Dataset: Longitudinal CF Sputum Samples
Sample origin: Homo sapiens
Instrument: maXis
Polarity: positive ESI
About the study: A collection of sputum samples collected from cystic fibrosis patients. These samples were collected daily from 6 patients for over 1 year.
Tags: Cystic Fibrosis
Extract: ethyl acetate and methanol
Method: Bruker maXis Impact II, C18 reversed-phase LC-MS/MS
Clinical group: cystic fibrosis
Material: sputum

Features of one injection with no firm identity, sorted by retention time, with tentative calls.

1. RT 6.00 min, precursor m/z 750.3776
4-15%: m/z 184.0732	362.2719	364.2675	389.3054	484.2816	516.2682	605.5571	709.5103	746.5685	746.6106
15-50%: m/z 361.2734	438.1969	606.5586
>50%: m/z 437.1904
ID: Candidate ion formulas, none certain: C49H52NO6+ (61% of fragment height). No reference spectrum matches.

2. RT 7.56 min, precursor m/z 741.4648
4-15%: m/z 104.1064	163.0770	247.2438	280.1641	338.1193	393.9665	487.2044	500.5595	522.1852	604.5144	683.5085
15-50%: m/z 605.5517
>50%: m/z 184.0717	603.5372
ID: Small ions: 104.1064 C5H14NO+. No formula scored well. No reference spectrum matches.

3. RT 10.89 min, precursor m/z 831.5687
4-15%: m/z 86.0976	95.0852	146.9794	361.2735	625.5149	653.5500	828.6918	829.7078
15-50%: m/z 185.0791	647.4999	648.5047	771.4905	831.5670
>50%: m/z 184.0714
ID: Ion formula probably C46H82NNaO8P+. What was isolated is the M+1 isotope of that ion.

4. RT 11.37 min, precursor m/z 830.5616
4-15%: m/z 123.0398	159.1161 [C12H15+]	161.0598 [C10H9O2+]	164.0077 [C2H8NNaO4P+]	186.0823	505.4824	647.5020	770.5853	771.4797	772.4935	828.6856
15-50%: m/z 146.9802	830.5735 [precursor]
>50%: m/z 184.0736
ID: Ion formula probably C46H82NNaO8P+. A better scan would help confirm this.
